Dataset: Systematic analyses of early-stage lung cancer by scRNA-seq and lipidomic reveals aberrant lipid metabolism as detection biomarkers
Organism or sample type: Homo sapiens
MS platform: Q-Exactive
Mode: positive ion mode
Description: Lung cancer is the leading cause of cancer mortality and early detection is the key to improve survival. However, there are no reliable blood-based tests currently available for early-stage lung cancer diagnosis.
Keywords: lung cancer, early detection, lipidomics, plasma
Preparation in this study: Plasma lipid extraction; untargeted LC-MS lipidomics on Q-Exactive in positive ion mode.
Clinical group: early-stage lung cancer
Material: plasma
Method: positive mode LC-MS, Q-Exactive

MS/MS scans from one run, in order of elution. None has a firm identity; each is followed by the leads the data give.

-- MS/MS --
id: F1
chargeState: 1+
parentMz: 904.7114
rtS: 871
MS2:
[904.7133]=89 = C54H99NO7P+ precursor
[836.6708]=21
[835.6744]=21
[652.6042]=15
[185.0772]=64
[184.0736]=1000 = C5H15NO4P+
[146.9826]=14
[125.0002]=109 = C2H6O4P+
[104.1077]=18
[98.9848]=17
[95.0860]=16
[91.9339]=16
[87.1004]=15
[86.0971]=211 = C5H12N+
[81.0706]=17
[71.0737]=21
[67.0549]=16
Assignment: C54H99NO7P+; most likely C54H98NO7P as [M+H]+. No structure assigned.

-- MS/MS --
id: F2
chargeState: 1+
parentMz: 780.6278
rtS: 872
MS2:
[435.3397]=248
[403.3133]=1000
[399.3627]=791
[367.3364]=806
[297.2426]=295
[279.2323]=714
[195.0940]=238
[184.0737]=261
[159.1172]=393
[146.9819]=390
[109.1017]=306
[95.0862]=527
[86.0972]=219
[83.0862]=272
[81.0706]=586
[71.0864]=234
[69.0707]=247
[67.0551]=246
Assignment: Small ions: 159.1172 C12H15+, 109.1017 C8H13+, 95.0862 C7H11+, 86.0972 C5H12N+, 83.0862 C6H11+, 81.0706 C6H9+, 71.0864 C5H11+, 69.0707 C5H9+, 67.0551 C5H7+. No formula scored well. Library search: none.

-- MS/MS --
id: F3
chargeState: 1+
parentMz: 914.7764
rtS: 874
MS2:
[880.7438]=215
[879.7424]=549 = C57H99O6+ loss of H2O + NH3
[600.5071]=255
[599.5040]=1000 = C39H67O4+
[184.0741]=193 = C9H12O4+•
[135.1175]=171 = C10H15+
[133.1015]=163 = C10H13+
[123.1170]=187 = C9H15+
[121.1015]=216 = C9H13+
[109.1018]=323 = C8H13+
[107.0863]=236 = C8H11+
[95.0862]=711 = C7H11+
[93.0706]=230 = C7H9+
[83.0864]=197 = C6H11+
[81.0706]=930 = C6H9+
[79.0550]=238 = C6H7+
[69.0706]=205 = C5H9+
[67.0551]=602 = C5H7+
Assignment: Best ion formula, uncertain: C57H104NO7+.

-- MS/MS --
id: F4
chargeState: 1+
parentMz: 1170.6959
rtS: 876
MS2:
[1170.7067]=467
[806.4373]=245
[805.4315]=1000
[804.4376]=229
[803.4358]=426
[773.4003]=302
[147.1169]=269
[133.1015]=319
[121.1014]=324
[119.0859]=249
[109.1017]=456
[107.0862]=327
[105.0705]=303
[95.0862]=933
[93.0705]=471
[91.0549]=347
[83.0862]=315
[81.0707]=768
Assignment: Small ions: 133.1015 C10H13+, 121.1014 C9H13+, 119.0859 C9H11+, 109.1017 C8H13+, 107.0862 C8H11+, 105.0705 C8H9+, 95.0862 C7H11+, 93.0705 C7H9+, 91.0549 C7H7+, 83.0862 C6H11+, 81.0707 C6H9+. Possible markers: 91.0549 (benzyl or tropylium). No formula scored well. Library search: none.

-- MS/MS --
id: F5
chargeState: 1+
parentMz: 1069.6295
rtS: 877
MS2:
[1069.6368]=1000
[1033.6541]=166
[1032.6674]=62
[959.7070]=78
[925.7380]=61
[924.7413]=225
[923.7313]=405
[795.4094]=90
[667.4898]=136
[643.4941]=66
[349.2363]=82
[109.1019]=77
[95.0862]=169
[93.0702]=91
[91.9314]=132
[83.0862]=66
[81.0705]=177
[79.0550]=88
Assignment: Losses from the precursor: HCl to 1033.6541. Small ions: 109.1019 C8H13+, 95.0862 C7H11+, 93.0702 C7H9+, 83.0862 C6H11+, 81.0705 C6H9+, 79.0550 C6H7+. No formula scored well. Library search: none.

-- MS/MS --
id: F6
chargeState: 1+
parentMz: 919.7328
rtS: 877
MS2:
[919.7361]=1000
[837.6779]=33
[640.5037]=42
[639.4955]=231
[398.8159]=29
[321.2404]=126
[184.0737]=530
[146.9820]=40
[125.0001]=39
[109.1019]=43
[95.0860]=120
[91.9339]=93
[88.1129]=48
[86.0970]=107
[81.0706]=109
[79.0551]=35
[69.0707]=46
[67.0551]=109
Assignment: Small ions: 109.1019 C8H13+, 95.0860 C7H11+, 88.1129 C5H14N+, 86.0970 C5H12N+, 81.0706 C6H9+, 79.0551 C6H7+, 69.0707 C5H9+, 67.0551 C5H7+. No formula scored well. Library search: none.

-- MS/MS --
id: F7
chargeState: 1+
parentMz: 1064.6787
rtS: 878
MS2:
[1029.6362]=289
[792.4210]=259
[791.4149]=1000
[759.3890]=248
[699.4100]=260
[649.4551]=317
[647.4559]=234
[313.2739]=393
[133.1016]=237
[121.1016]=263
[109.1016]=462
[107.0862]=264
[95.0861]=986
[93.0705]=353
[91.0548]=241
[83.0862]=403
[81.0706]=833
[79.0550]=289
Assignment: Small ions: 133.1016 C10H13+, 121.1016 C9H13+, 109.1016 C8H13+, 107.0862 C8H11+, 95.0861 C7H11+, 93.0705 C7H9+, 91.0548 C7H7+, 83.0862 C6H11+, 81.0706 C6H9+, 79.0550 C6H7+. Possible markers: 91.0548 (benzyl or tropylium). No formula scored well. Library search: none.

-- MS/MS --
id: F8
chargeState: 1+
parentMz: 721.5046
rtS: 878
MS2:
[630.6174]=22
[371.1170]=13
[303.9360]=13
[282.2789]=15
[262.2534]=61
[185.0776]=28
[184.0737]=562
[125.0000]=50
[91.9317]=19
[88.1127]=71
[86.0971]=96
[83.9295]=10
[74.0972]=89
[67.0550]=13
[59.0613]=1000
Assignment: Small ions: 88.1127 C5H14N+, 86.0971 C5H12N+, 74.0972 C4H12N+, 59.0613 C2H7N2+. No formula scored well. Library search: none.

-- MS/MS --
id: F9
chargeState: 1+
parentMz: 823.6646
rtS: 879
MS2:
[823.6667]=445 = C46H93N2NaO6P+ precursor
[765.5939]=46
[764.5930]=150 = C43H84NNaO6P+ loss of C3H9N
[641.6058]=113
[640.6008]=386
[367.3351]=39
[185.0773]=26
[184.0736]=1000
[146.9820]=289
[124.9999]=114
[95.0862]=26
[91.9306]=117
[86.0971]=586 = C5H12N+
[81.0706]=53 = C6H9+
[71.0738]=56
[69.0707]=39
[60.0816]=52 = C3H10N+
[59.0613]=684 = C2H7N2+
Assignment: Best ion formula, uncertain: C46H93N2NaO6P+.

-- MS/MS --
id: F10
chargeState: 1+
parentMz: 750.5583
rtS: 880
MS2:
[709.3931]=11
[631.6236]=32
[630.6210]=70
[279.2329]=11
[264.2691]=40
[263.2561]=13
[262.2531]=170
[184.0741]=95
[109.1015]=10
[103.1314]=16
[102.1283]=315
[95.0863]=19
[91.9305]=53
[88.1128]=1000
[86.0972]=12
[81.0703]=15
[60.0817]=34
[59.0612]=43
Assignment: Small ions: 102.1283 C6H16N+, 88.1128 C5H14N+. No formula scored well. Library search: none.

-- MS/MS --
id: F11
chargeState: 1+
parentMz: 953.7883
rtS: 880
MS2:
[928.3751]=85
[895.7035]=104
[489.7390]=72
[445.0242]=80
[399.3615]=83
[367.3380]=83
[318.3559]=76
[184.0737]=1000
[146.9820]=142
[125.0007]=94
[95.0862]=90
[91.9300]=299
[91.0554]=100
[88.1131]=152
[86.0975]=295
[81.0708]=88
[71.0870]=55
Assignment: Small ions: 95.0862 C7H11+, 91.0554 C7H7+, 88.1131 C5H14N+, 86.0975 C5H12N+, 81.0708 C6H9+, 71.0870 C5H11+. No formula scored well. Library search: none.

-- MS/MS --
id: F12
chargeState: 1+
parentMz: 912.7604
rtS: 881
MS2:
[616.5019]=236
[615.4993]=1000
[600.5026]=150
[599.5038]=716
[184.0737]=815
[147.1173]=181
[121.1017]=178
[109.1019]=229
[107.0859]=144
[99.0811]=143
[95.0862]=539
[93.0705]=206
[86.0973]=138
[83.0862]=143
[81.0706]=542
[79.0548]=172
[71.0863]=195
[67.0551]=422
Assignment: Small ions: 147.1173 C11H15+, 121.1017 C9H13+, 109.1019 C8H13+, 107.0859 C8H11+, 95.0862 C7H11+, 93.0705 C7H9+, 86.0973 C5H12N+, 83.0862 C6H11+, 81.0706 C6H9+, 79.0548 C6H7+, 71.0863 C5H11+, 67.0551 C5H7+. No formula scored well. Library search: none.

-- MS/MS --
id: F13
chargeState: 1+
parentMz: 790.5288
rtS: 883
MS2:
[403.3135]=19
[386.3505]=18
[385.3461]=66 = C27H45O+
[367.3367]=36
[351.2520]=21
[279.2317]=29
[186.0784]=51
[185.0773]=177
[184.0737]=1000 = C5H15NO4P+
[159.1171]=25
[125.0002]=102 = C2H6O4P+
[109.1016]=18
[95.0862]=36
[87.1006]=34
[86.0972]=198 = C5H12N+
[81.0707]=34
[60.0816]=44 = C3H10N+
[59.0612]=19
Assignment: Best ion formula, uncertain: C41H77NO11P+.
Ranked candidates for C41H77NO11P [M+H]+: CCCCCCCCCCCCCCC(=O)OCC(COP(=O)(O)OCC[N+](C)(C)C)OC(=O)CC=CCC1C(O)CC(O)C1C=CC(O)CCCCC, p=10%; CCCCCCCCCCCCCCC(=O)OC(COC(=O)CC=CCC1C(O)CC(O)C1C=CC(O)CCCCC)COP(=O)(O)OCC[N+](C)(C)C, p=8%; CCCCCCCCCCCCCCCC(=O)OCC(COP(=O)(O)OCC[N+](C)(C)C)OC(=O)CCCCCCCC(C=CC=O)OC1CCCCO1, p=5%; something else, p=77%

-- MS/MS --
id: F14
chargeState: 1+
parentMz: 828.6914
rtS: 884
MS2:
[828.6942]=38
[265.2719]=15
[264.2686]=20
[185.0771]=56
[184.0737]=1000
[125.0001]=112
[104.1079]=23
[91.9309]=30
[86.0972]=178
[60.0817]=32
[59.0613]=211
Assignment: Small ions: 86.0972 C5H12N+, 59.0613 C2H7N2+. No formula scored well. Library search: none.

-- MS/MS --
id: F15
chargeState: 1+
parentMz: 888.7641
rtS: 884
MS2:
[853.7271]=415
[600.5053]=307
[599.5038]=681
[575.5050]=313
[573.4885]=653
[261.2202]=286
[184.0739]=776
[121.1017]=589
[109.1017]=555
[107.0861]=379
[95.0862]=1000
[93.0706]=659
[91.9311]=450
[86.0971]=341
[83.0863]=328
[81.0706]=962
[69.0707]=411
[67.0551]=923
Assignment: Losses from the precursor: H2O + NH3 to 853.7271. Small ions: 121.1017 C9H13+, 109.1017 C8H13+, 107.0861 C8H11+, 95.0862 C7H11+, 93.0706 C7H9+, 86.0971 C5H12N+, 83.0863 C6H11+, 81.0706 C6H9+, 69.0707 C5H9+, 67.0551 C5H7+. No formula scored well. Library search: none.
